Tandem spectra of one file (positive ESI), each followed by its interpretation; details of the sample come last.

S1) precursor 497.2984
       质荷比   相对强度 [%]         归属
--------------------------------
  215.1258        100 C11H19O4+
   89.0575         48
  479.2798         41 C23H43O10+ (H2O lost)
  133.0842         39
  177.1111         30
  216.1266         24
  303.1786         21 C15H27O6+
  124.0773         16
  221.1361         16 C10H21O5+
  155.1001         16
  259.1502         14 C13H23O5+
  166.0890         11
  197.1145          9 C11H17O3+
  134.0863          8
Assignment: Ion formula probably C23H45O11+. A better scan would help confirm this. Estimated probability 0.66. Retention 4.0 min.
Structure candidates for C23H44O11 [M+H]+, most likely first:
- O=C(O)CCCCCCCC(=O)OCCOCCOCCOCCOCCOCCOCCO (in silico), p=0.11
- something else, p=0.89

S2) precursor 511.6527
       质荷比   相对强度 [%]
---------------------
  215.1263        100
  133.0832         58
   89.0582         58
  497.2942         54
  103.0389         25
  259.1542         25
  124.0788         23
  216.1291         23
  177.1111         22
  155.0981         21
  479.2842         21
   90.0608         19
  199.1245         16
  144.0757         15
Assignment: By mass alone: 103.0389 C4H7O3+, 89.0582 C4H9O2+. Retention 4.0 min.

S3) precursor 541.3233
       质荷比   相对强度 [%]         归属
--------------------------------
  215.1256        100 C11H19O4+
  133.0838         30
  523.3107         24
   89.0574         21
  177.1114         13
  259.1516         12 C13H23O5+
  303.1757         11 C15H27O6+
  524.3157         11
  216.1291         11
  347.2054          9
  197.1152          7 C11H17O3+
  221.1371          7 C10H21O5+
  254.1378          6
  391.2296          6 C19H35O8+
Assignment: Ion formula probably C25H49O12+. Estimated probability 0.71. Retention 4.0 min.
Structure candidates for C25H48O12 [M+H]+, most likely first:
- O=C(O)CCCCCCCC(=O)OCCOCCOCCOCCOCCOCCOCCOCCO (in silico), p=0.17
- something else, p=0.83

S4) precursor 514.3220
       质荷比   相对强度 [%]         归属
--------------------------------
  215.1255        100 C11H19O4+
  514.3199         46 precursor
  133.0843         42
  479.2846         36
   89.0584         30  C4H9O2+
  177.1088         24
  497.2916         23 C23H45O11+ (NH3 lost)
  303.1771         17
  259.1542         14 C16H21NO2+•
  221.1382         13 C13H19NO2+•
  216.1265         13
  155.0980         10
  498.2991         10
  480.2874          9
Assignment: Ion C23H48NO11+, likely [M+NH4]+ of C23H44O11; structure open. Estimated probability 0.88. Retention 4.0 min.
Structure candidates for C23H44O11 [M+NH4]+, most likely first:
- O=C(O)CCCCCCCC(=O)OCCOCCOCCOCCOCCOCCOCCO (in silico), p=0.18
- something else, p=0.82

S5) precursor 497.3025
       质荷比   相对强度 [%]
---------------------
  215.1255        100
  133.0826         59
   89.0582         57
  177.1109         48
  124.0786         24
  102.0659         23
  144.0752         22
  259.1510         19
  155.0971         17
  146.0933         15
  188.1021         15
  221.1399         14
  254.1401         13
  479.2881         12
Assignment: Precursor loses H2O to 479.2881. By mass alone: 89.0582 C4H9O2+. Retention 4.0 min.

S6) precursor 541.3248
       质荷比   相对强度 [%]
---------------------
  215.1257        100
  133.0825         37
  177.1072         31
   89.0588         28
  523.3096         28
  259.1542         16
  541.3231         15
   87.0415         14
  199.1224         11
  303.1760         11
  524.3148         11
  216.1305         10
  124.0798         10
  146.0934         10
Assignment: Ion formula probably C25H49O12+. A better scan would help confirm this. Retention 4.0 min.

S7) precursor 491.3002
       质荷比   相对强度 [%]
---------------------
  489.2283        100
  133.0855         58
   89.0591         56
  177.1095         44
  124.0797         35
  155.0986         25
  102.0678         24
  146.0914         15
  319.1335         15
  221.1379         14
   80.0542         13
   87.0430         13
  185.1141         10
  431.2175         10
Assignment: Ion formula probably C28H43O7+. A better scan would help confirm this. Much of the strong signal is not assigned to this ion. Retention 4.0 min.

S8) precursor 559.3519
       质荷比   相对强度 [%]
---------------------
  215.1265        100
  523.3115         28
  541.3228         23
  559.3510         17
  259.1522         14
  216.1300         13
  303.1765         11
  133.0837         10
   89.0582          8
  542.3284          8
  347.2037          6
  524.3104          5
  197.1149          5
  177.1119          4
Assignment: By mass alone: 89.0582 C4H9O2+. Ranked ion formulas (unconfirmed): C28H52N2O7P+ 0.40. Retention 4.0 min.

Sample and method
Organism or sample type: Homo sapiens
Mass spectrometer: maXis
Study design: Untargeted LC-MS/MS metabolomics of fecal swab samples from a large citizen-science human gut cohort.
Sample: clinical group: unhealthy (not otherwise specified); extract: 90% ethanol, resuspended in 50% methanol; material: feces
Study: AmericanGut3K dataset
Repository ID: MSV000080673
